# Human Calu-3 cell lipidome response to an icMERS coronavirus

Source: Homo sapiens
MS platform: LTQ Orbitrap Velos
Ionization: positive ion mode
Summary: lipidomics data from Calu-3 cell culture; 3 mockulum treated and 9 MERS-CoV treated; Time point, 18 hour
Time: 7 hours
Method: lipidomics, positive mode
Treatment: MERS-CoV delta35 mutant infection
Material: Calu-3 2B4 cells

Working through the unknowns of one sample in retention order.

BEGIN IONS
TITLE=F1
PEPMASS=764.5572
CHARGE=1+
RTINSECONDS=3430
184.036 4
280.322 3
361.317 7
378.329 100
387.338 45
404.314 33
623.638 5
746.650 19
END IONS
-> A weak lead: PC 36:4, C44H80NO8P, [M+H-H2O]+. Estimated probability 0.61.
Annotated peaks: 404.314: C25H42NO3+

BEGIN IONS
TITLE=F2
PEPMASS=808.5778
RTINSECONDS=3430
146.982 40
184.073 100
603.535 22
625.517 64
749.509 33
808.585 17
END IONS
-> Best ion formula, uncertain: C44H84NNaO8P+. A better scan would help confirm this. Estimated probability 0.71.
Annotated peaks: 146.982: C2H5NaO4P+; 603.535: C39H71O4+; 749.509: C41H75NaO8P+ (loss of C3H9N); 808.585: precursor

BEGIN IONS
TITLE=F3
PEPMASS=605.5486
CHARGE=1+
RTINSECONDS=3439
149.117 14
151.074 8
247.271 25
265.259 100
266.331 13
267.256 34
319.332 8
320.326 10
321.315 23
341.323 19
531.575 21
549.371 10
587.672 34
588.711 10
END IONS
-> Ion formula C39H73O4+; adduct and structure open. A better scan would help confirm this.

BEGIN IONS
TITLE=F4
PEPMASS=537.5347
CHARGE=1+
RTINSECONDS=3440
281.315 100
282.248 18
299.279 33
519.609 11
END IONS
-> Best ion formula, uncertain: C34H69N2O2+. A better scan would help confirm this. Some main peaks are unassigned, so the spectrum may be mixed.

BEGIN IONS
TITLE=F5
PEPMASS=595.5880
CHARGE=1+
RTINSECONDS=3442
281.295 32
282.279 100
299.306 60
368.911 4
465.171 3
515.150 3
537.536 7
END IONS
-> Formula candidates: C36H75N4O2+, score 0.27. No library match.

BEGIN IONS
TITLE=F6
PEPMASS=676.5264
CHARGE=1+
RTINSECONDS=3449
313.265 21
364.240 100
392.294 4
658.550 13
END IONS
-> Probably PE O-32:1, C37H74NO7P, as [M+H]+. Estimated probability 0.86.

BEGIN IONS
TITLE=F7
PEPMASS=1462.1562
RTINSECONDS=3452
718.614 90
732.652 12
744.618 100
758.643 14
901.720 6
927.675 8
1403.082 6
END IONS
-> Best ion formula, uncertain: C80H164N2NaO14P2+. This ion alone may not settle the call. Some main peaks are unassigned, so the spectrum may be mixed.

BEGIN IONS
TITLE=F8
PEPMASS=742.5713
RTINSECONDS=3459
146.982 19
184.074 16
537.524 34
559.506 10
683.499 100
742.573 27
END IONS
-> Best ion formula, uncertain: C40H82NNaO7P+. Likely class: Glycerophospholipids. Estimated probability 0.71.
Annotated peaks: 146.982: C2H5NaO4P+; 537.524: C35H69O3+; 683.499: C37H73NaO7P+ (loss of C3H9N); 742.573: precursor

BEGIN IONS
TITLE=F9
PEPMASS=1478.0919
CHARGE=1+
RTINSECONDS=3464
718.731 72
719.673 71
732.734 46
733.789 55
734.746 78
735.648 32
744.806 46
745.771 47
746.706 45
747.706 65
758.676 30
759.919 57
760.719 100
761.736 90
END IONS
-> Best ion formula, uncertain: C82H156N2NaO14P2+. This ion alone may not settle the call. Some main peaks are unassigned, so the spectrum may be mixed.

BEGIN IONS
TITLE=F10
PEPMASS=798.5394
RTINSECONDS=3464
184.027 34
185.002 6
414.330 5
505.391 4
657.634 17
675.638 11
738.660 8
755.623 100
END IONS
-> Best ion formula, uncertain: C45H78NNaO7P+. A better scan would help confirm this. Some main peaks are unassigned, so the spectrum may be mixed.

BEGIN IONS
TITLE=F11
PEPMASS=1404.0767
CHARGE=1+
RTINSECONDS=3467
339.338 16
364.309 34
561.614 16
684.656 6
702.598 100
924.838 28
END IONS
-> Best ion formula, uncertain: C78H153N2O14P2+. This ion alone may not settle the call. Some main peaks are unassigned, so the spectrum may be mixed.

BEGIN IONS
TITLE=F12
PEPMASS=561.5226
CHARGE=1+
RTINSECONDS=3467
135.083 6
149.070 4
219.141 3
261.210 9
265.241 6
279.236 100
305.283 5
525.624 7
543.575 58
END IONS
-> Best ion formula, uncertain: C37H69O3+. A better scan would help confirm this. Some main peaks are unassigned, so the spectrum may be mixed.

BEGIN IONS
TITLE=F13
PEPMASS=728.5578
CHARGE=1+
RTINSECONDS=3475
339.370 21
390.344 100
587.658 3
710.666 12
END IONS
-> Best ion formula, uncertain: C41H79NO7P+. A better scan would help confirm this.

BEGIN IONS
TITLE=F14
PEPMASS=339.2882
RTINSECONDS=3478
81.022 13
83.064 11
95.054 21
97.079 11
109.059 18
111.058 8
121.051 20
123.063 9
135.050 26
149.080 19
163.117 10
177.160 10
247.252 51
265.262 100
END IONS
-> Ion formula C21H39O3+; adduct and structure open. A better scan would help confirm this. Some main peaks are unassigned, so the spectrum may be mixed.

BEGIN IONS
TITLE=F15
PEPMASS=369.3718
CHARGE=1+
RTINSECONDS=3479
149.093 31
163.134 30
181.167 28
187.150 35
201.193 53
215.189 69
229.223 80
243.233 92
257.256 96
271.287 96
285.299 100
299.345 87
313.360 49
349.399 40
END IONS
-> Best ion formula, uncertain: C24H49O2+. A better scan would help confirm this. Some main peaks are unassigned, so the spectrum may be mixed.

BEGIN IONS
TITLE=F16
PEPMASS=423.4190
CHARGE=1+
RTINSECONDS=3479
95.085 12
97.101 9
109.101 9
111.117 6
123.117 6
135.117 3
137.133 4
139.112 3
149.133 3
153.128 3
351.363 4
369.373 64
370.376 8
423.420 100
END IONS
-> Formula candidates: C28H55O2+, score 0.89. Top candidate: [M+H]+ of C28H54O2. Assuming C28H55O2+: fragment formulas: 369.373 C24H49O2+, 351.363 C24H47O+, 153.128 C10H17O+, 149.133 C11H17+, 139.112 C9H15O+, 137.133 C10H17+, 135.117 C10H15+, 123.117 C9H15+, 111.117 C8H15+, 109.101 C8H13+, 97.101 C7H13+, 95.085 C7H11+. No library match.

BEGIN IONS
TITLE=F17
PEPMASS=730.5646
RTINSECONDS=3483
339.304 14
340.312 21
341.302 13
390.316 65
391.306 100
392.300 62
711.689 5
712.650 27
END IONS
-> Best ion formula, uncertain: C41H79NO7P+. The selected precursor is its M+2 isotope peak.

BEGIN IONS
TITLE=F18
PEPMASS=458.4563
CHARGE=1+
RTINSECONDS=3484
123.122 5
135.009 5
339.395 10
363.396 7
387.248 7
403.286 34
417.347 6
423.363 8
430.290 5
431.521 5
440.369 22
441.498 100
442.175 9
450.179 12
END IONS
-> Best ion formula, uncertain: C28H60NO3+. A better scan would help confirm this. Some main peaks are unassigned, so the spectrum may be mixed.

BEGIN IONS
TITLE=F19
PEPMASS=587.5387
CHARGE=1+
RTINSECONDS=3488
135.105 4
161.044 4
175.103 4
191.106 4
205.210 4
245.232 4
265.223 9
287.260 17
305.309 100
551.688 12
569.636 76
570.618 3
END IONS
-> Best ion formula, uncertain: C39H71O3+. A better scan would help confirm this. Some main peaks are unassigned, so the spectrum may be mixed.

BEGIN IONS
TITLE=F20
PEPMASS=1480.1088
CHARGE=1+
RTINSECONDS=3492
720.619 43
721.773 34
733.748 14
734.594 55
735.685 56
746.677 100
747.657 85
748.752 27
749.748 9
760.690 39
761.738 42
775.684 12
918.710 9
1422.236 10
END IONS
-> Best ion formula, uncertain: C84H157N2O14P2+. This ion alone may not settle the call. Some main peaks are unassigned, so the spectrum may be mixed.

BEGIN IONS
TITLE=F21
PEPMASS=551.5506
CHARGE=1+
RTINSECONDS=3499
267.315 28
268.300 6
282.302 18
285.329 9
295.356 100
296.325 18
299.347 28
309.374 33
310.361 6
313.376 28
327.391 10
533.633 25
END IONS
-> Ion formula C35H71N2O2+; adduct and structure open. A better scan would help confirm this. Some main peaks are unassigned, so the spectrum may be mixed.

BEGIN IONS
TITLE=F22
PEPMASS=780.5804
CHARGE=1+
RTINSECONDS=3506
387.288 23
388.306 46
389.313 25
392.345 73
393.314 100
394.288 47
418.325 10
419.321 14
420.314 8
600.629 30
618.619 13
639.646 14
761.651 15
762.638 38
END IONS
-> Best ion formula, uncertain: C45H81NO7P+. Likely class: Glycerophospholipids. The selected precursor is its M+2 isotope peak. Estimated probability 0.85.

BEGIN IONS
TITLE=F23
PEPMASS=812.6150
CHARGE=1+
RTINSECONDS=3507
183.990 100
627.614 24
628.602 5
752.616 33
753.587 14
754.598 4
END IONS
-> Best ion formula, uncertain: C46H87NO8P+. A better scan would help confirm this.

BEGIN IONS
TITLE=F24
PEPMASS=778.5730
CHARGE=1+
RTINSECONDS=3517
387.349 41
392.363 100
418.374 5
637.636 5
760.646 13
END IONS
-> Ion formula C45H81NO7P+; adduct and structure open. Likely class: Glycerophospholipids. A better scan would help confirm this. Estimated probability 0.95.
Annotated peaks: 387.349: C26H45NO+•

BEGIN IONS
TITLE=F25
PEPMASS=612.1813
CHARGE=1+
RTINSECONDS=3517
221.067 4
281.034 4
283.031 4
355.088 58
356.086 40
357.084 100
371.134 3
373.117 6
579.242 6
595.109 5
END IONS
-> Reads as siloxane background ion. A better scan would help confirm this. Estimated probability 0.93.

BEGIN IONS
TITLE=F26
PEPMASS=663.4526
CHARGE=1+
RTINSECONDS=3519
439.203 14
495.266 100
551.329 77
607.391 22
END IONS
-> Likely Tris(2,4-di-tert-butylphenyl)phosphate, CC(C)(C)c1ccc(OP(=O)(Oc2ccc(C(C)(C)C)cc2C(C)(C)C)Oc2ccc(C(C)(C)C)cc2C(C)(C)C)c(C(C)(C)C)c1 or a close isomer (C42H63O4P, [M+H]+). Likely class: Organic phosphoric acids and derivatives. Estimated probability 0.75.
Chance of each structure for C42H63O4P [M+H]+: Tris(2,4-di-tert-butylphenyl)phosphate, CC(C)(C)c1ccc(OP(=O)(Oc2ccc(C(C)(C)C)cc2C(C)(C)C)Oc2ccc(C(C)(C)C)cc2C(C)(C)C)c(C(C)(C)C)c1: 40%; tris(3,5-ditert-butylphenyl) phosphate, CC(C)(C)c1cc(OP(=O)(Oc2cc(C(C)(C)C)cc(C(C)(C)C)c2)Oc2cc(C(C)(C)C)cc(C(C)(C)C)c2)cc(C(C)(C)C)c1: 4%; none of these: 56%
Annotated peaks: 439.203: C26H32O4P+; 495.266: C30H40O4P+ (loss of C12H24); 551.329: C34H48O4P+ (loss of C8H16); 607.391: C38H56O4P+ (loss of C4H8)

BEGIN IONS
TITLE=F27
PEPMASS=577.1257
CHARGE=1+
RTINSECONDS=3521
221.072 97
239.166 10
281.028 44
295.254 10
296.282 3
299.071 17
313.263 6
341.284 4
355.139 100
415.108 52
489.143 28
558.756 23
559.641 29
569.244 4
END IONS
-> Reads as siloxane background ion. A better scan would help confirm this. Estimated probability 0.93.

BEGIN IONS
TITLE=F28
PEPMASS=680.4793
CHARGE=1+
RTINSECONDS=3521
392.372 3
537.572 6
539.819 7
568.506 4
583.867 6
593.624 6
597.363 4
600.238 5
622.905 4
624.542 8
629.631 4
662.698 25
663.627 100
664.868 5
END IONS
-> Best ion formula, uncertain: C42H67NO4P+. This ion alone may not settle the call. Some main peaks are unassigned, so the spectrum may be mixed.

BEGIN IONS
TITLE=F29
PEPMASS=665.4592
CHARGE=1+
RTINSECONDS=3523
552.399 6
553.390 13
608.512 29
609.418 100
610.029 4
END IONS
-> Ion formula C42H64O4P+; adduct and structure open. The selected precursor is its M+2 isotope peak.
